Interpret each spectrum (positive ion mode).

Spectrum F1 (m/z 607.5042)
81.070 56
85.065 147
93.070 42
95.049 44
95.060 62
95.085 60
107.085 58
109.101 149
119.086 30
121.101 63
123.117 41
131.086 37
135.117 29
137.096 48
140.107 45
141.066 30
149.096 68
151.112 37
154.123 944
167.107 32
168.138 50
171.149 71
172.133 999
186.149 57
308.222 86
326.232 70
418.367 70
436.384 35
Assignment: Tentative composition C36H67N2O5+. Confidence 0.84. tR 11.3 min.
Peak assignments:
  81.070 C6H9+
  85.065 C5H9O+
  93.070 C7H9+
  95.049 C6H7O+
  95.060 C5H7N2+
  95.085 C7H11+
  107.085 C8H11+
  109.101 C8H13+
  123.117 C9H15+
  137.096 C9H13O+
  140.107 C8H14NO+
  149.096 C10H13O+
  154.123 C9H16NO+
  168.138 C10H18NO+
  171.149 C9H19N2O+
  172.133 C9H18NO2+
  186.149 C10H20NO2+
  308.222 C18H30NO3+
  326.232 C18H32NO4+

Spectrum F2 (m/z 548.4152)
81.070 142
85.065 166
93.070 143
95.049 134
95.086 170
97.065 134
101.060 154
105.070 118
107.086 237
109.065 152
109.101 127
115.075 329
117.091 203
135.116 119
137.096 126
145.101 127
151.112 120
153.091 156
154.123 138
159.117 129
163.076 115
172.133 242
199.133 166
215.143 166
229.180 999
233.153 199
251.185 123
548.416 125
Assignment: Tentative composition C27H59NNaO8+. This ion alone may not settle the call. Confidence 0.63. tR 11.1 min.
Peak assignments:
  81.070 C6H9+
  85.065 C5H9O+
  93.070 C7H9+
  95.049 C6H7O+
  95.086 C7H11+
  97.065 C6H9O+
  101.060 C5H9O2+
  105.070 C8H9+
  107.086 C8H11+
  109.065 C7H9O+
  109.101 C8H13+
  115.075 C6H11O2+
  117.091 C6H13O2+
  135.116 C10H15+
  137.096 C9H13O+
  145.101 C11H13+
  151.112 C10H15O+
  153.091 C9H13O2+
  154.123 C9H16NO+
  159.117 C12H15+
  163.076 C10H11O2+
  172.133 C9H18NO2+
  199.133 C11H19O3+
  215.143 C15H19O+
  229.180 C13H25O3+
  233.153 C15H21O2+
  251.185 C12H27O5+
  548.416 precursor

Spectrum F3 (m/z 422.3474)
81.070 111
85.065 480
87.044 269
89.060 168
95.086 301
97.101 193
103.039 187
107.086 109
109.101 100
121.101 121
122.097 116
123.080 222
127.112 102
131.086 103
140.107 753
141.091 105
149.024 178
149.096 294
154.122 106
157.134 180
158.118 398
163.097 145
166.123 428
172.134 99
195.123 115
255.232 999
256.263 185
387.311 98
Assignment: Composition C22H48NO6+; not identified further. Likely class: Fatty Acyls. Confidence 0.98. tR 11.3 min.
Peak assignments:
  81.070 C6H9+
  85.065 C5H9O+
  87.044 C4H7O2+
  95.086 C7H11+
  97.101 C7H13+
  103.039 C4H7O3+
  107.086 C8H11+
  109.101 C8H13+
  127.112 C8H15O+
  131.086 C10H11+
  141.091 C8H13O2+
  149.096 C10H13O+
  154.122 C9H16NO+
  158.118 C8H16NO2+
  163.097 C7H15O4+
  166.123 C10H16NO+
  172.134 C9H18NO2+
  195.123 C8H19O5+
  256.263 C16H34NO+ (C6H14O5 lost)
  387.311 C22H43O5+ (H2O + NH3 lost)

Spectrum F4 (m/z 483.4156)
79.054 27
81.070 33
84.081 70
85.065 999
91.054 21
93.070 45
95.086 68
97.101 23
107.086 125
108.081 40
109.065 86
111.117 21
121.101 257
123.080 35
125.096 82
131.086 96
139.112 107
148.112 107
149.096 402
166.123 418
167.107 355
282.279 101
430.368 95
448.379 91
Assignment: Ion C28H55N2O4+, likely [M+NH4]+ of C28H51NO4; structure open. Confidence 0.79. tR 11.3 min.
Peak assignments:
  84.081 C5H10N+
  85.065 C5H9O+
  93.070 C7H9+
  95.086 C7H11+
  107.086 C8H11+
  108.081 C7H10N+
  109.065 C7H9O+
  125.096 C8H13O+
  131.086 C10H11+
  139.112 C9H15O+
  148.112 C10H14N+
  149.096 C10H13O+
  166.123 C10H16NO+
  167.107 C10H15O2+
  282.279 C18H36NO+
  430.368 C28H48NO2+ (2 H2O + NH3 lost)
  448.379 C28H50NO3+ (H2O + NH3 lost)

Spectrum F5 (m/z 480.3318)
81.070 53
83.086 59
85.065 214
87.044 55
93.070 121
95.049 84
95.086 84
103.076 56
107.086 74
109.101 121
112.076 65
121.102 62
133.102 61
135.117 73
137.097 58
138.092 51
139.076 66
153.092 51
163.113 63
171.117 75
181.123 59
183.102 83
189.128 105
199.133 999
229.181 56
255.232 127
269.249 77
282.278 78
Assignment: Tentative composition C27H46NO6+. Confidence 0.89. tR 11.3 min.
Peak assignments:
  81.070 C6H9+
  83.086 C6H11+
  85.065 C5H9O+
  87.044 C4H7O2+
  93.070 C7H9+
  95.049 C6H7O+
  95.086 C7H11+
  103.076 C5H11O2+
  107.086 C8H11+
  109.101 C8H13+
  135.117 C10H15+
  137.097 C9H13O+
  139.076 C8H11O2+
  153.092 C9H13O2+
  163.113 C11H15O+
  171.117 C13H15+
  181.123 C11H17O2+
  183.102 C10H15O3+
  189.128 C13H17O+
  199.133 C11H19O3+
  255.232 C16H31O2+
  282.278 C18H36NO+ (C9H10O5 lost)

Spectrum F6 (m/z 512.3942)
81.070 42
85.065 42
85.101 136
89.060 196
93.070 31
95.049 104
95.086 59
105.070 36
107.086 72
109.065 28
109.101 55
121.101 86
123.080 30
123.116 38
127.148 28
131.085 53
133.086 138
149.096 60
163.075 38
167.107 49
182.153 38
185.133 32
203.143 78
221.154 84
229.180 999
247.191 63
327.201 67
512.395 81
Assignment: Ion C29H54NO6+, likely [M+NH4]+ of C29H50O6; structure open. Confidence 0.84. tR 11.1 min.
Peak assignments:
  81.070 C6H9+
  85.065 C5H9O+
  85.101 C6H13+
  95.049 C6H7O+
  95.086 C7H11+
  107.086 C8H11+
  109.101 C8H13+
  131.085 C10H11+
  149.096 C10H13O+
  167.107 C10H15O2+
  203.143 C14H19O+
  221.154 C14H21O2+
  229.180 C13H25O3+
  247.191 C13H27O4+
  512.395 precursor

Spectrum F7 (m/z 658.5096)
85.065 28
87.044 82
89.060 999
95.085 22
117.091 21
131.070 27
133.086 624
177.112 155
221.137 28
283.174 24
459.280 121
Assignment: Ion C33H72NO11+, likely [M+NH4]+ of C33H68O11; structure open. Confidence 0.77. tR 11.1 min.
Chance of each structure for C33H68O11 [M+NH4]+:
  C13-Alcohol-10-ethoxylate, CCCCCCCCCCCCCOCCOCCOCCOCCOCCOCCOCCOCCOCCOCCO 23%
  CCCCCCCCCCCC(C)OCCOCCOCCOCCOCCOCCOCCOCCOCCOCCO 20%
  CC(C)CCCCCCCCCCOCCOCCOCCOCCOCCOCCOCCOCCOCCOCCO 5%
  something else 52%
Peak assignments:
  87.044 C4H7O2+
  89.060 C4H9O2+
  177.112 C8H17O4+
  459.280 C20H43O11+ (C13H29N lost)

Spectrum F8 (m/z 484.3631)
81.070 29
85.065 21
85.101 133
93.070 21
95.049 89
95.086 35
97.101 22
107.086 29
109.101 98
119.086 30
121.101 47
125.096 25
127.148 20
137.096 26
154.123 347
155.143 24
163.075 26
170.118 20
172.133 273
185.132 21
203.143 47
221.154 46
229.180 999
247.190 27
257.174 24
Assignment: Composition C27H50NO6+; not identified further. A better scan would help confirm this. Confidence 0.95. tR 11.0 min.
Peak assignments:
  85.101 C6H13+
  95.049 C6H7O+
  109.101 C8H13+
  154.123 C9H16NO+
  172.133 C9H18NO2+
  203.143 C14H19O+
  221.154 C14H21O2+
  229.180 C13H25O3+

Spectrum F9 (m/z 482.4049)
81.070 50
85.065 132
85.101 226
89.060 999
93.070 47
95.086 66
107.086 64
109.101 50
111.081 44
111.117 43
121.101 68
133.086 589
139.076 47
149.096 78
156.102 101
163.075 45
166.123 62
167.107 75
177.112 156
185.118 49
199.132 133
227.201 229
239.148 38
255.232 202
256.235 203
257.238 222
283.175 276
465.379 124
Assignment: Ion C25H56NO7+, likely [M+NH4]+ of C25H52O7; structure open. Likely class: Organooxygen compounds. A better scan would help confirm this. Confidence 0.83. tR 11.0 min.
Chance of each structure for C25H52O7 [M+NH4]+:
  CCCCCCCCCCCCCOCCOCCOCCOCCOCCOCCO 22%
  CCCCCCCCCCCC(C)OCCOCCOCCOCCOCCOCCO (in silico) 6%
  something else 72%
Peak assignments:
  81.070 C6H9+
  85.065 C5H9O+
  85.101 C6H13+
  93.070 C7H9+
  95.086 C7H11+
  107.086 C8H11+
  109.101 C8H13+
  111.081 C7H11O+
  111.117 C8H15+
  139.076 C8H11O2+
  149.096 C10H13O+
  156.102 C8H14NO2+
  163.075 C10H11O2+
  166.123 C10H16NO+
  167.107 C10H15O2+
  185.118 C10H17O3+
  199.132 C11H19O3+
  227.201 C14H27O2+
  255.232 C16H31O2+
  283.175 C12H27O7+ (C13H29N lost)
  465.379 C25H53O7+ (NH3 lost)

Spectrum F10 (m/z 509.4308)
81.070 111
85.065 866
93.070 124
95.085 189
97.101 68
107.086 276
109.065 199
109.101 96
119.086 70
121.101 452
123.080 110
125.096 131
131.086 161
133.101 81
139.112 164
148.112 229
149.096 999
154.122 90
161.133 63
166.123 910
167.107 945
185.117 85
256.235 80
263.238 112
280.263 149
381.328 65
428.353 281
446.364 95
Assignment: Tentative composition C30H57N2O4+. Confidence 0.82. tR 11.1 min.
Peak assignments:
  81.070 C6H9+
  85.065 C5H9O+
  93.070 C7H9+
  95.085 C7H11+
  97.101 C7H13+
  107.086 C8H11+
  109.065 C7H9O+
  109.101 C8H13+
  119.086 C9H11+
  125.096 C8H13O+
  131.086 C10H11+
  139.112 C9H15O+
  148.112 C10H14N+
  149.096 C10H13O+
  154.122 C9H16NO+
  161.133 C12H17+
  166.123 C10H16NO+
  167.107 C10H15O2+
  185.117 C10H17O3+
  263.238 C18H31O+
  280.263 C18H34NO+
  428.353 C28H46NO2+ (C2H11NO2 lost)
  446.364 C28H48NO3+ (C2H9NO lost)

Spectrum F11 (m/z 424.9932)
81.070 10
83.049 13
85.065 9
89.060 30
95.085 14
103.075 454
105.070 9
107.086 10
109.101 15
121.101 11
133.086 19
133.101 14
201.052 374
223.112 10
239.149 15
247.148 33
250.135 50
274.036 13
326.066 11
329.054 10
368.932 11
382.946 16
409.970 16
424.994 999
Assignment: Small ions: 103.075 C5H11O2+, 89.060 C4H9O2+. Candidate ion formulas, none certain: C15H14KO10S+ (76% of fragment height). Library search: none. tR 11.2 min.

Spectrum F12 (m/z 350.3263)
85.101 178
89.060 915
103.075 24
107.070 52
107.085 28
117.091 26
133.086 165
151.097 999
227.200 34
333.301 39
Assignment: [M+NH4]+ of C19H40O4; a weak lead is 2-[2-(2-tridecoxyethoxy)ethoxy]ethanol, CCCCCCCCCCCCCOCCOCCOCCO or something close to it. Confidence 0.55. tR 11.2 min.
Chance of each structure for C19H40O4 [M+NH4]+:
  2-[2-(2-tridecoxyethoxy)ethoxy]ethanol, CCCCCCCCCCCCCOCCOCCOCCO 55%
  2-[2-[2-(11-methyldodecoxy)ethoxy]ethoxy]ethanol, CC(C)CCCCCCCCCCOCCOCCOCCO 7%
  something else 38%
Peak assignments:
  85.101 C6H13+
  107.070 C4H11O3+
  151.097 C6H15O4+ (C13H29N lost)

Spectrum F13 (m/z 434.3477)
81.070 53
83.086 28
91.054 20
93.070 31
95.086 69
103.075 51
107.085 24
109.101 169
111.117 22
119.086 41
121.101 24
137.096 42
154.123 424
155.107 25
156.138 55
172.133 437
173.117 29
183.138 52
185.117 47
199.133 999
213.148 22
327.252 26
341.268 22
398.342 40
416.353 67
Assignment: Tentative composition C23H48NO6+. A better scan would help confirm this. Confidence 0.69. tR 11.2 min.
Peak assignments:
  81.070 C6H9+
  95.086 C7H11+
  103.075 C5H11O2+
  109.101 C8H13+
  119.086 C9H11+
  137.096 C9H13O+
  154.123 C9H16NO+
  156.138 C9H18NO+
  172.133 C9H18NO2+
  183.138 C11H19O2+
  185.117 C10H17O3+
  199.133 C11H19O3+

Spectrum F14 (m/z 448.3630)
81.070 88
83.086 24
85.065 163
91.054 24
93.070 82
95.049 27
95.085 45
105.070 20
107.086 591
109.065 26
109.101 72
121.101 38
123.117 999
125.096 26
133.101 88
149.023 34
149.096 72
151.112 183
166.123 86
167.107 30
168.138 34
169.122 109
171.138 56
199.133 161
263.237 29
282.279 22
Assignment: Ion C24H50NO6+, likely [M+NH4]+ of C24H46O6; structure open. A better scan would help confirm this. Confidence 0.92. tR 11.2 min.
Peak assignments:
  81.070 C6H9+
  85.065 C5H9O+
  93.070 C7H9+
  95.085 C7H11+
  107.086 C8H11+
  109.101 C8H13+
  123.117 C9H15+
  149.096 C10H13O+
  151.112 C10H15O+
  166.123 C10H16NO+
  169.122 C10H17O2+
  171.138 C10H19O2+
  199.133 C11H19O3+

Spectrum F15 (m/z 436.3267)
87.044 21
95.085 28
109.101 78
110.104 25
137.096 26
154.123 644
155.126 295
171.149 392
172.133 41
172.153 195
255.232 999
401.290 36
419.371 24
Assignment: Tentative composition C22H46NO7+. This ion alone may not settle the call. Confidence 0.68. tR 11.0 min.
Peak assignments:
  109.101 C8H13+
  154.123 C9H16NO+
  172.133 C9H18NO2+
  255.232 C16H31O2+ (C6H15NO5 lost)

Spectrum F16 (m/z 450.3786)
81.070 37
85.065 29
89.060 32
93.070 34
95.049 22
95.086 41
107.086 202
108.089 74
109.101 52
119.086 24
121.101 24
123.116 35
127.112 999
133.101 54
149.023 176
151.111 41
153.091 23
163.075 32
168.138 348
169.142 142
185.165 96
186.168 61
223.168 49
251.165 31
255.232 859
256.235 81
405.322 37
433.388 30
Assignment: Tentative composition C24H52NO6+. A better scan would help confirm this. Confidence 0.73. tR 11.1 min.
Chance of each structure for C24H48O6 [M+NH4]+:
  2-[2-[2-(2-hydroxyethoxy)ethoxy]ethoxy]ethyl hexadecanoate, CCCCCCCCCCCCCCCC(=O)OCCOCCOCCOCCO 8%
  3-(2,3-Dihydroxypropoxy)-2-hydroxypropyl stearate, CCCCCCCCCCCCCCCCCC(=O)OCC(O)COCC(O)CO 5%
  something else 87%
Peak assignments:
  95.086 C7H11+
  107.086 C8H11+
  109.101 C8H13+
  127.112 C8H15O+
  151.111 C10H15O+
  168.138 C10H18NO+

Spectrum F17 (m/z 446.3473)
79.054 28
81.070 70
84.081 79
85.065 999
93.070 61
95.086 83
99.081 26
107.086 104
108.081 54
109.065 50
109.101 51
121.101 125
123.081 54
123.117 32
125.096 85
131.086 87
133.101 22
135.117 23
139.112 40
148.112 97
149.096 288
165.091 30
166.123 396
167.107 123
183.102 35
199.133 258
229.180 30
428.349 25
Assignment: Tentative composition C24H48NO6+. Confidence 0.72. tR 11.1 min.
Peak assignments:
  81.070 C6H9+
  85.065 C5H9O+
  93.070 C7H9+
  95.086 C7H11+
  107.086 C8H11+
  109.065 C7H9O+
  109.101 C8H13+
  125.096 C8H13O+
  131.086 C10H11+
  139.112 C9H15O+
  149.096 C10H13O+
  166.123 C10H16NO+
  167.107 C10H15O2+
  199.133 C11H19O3+

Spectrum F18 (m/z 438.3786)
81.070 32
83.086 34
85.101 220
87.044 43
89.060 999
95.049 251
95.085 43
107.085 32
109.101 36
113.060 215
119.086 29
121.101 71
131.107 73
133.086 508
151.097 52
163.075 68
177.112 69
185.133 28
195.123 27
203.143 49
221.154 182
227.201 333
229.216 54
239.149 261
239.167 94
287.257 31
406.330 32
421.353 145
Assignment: Ion C23H52NO6+, likely [M+NH4]+ of C23H48O6; structure open. Confidence 0.90. tR 11.1 min.
Chance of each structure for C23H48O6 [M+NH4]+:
  2-[2-[2-[2-(2-tridecoxyethoxy)ethoxy]ethoxy]ethoxy]ethanol, CCCCCCCCCCCCCOCCOCCOCCOCCOCCO 45%
  something else 55%
Peak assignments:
  85.101 C6H13+
  87.044 C4H7O2+
  95.049 C6H7O+
  95.085 C7H11+
  113.060 C6H9O2+
  131.107 C7H15O2+
  151.097 C6H15O4+
  203.143 C14H19O+
  221.154 C14H21O2+
  227.201 C14H27O2+
  229.216 C14H29O2+
  239.149 C10H23O6+ (C13H29N lost)
  421.353 C23H49O6+ (NH3 lost)

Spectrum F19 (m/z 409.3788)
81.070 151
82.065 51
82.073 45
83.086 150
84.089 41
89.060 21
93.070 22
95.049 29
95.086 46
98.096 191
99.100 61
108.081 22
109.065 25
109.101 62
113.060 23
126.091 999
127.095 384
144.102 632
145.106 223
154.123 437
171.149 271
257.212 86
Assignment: Ion C25H49N2O2+, likely [M+H]+ of C25H48N2O2; structure open. A better scan would help confirm this. Confidence 0.88. tR 11.3 min.
Peak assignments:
  81.070 C6H9+
  82.065 C5H8N+
  83.086 C6H11+
  95.086 C7H11+
  98.096 C6H12N+
  109.101 C8H13+
  126.091 C7H12NO+
  144.102 C7H14NO2+
  154.123 C9H16NO+
  171.149 C9H19N2O+

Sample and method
Source given for the study: environmental samples
Mass spectrometer: Q Exactive
Study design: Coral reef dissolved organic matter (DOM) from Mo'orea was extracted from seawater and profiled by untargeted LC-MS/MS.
Setting: coral reef, Mo'orea
Material: seawater DOM (PPL extract)
Method: Q Exactive LC-MS/MS, PPL extract
Project: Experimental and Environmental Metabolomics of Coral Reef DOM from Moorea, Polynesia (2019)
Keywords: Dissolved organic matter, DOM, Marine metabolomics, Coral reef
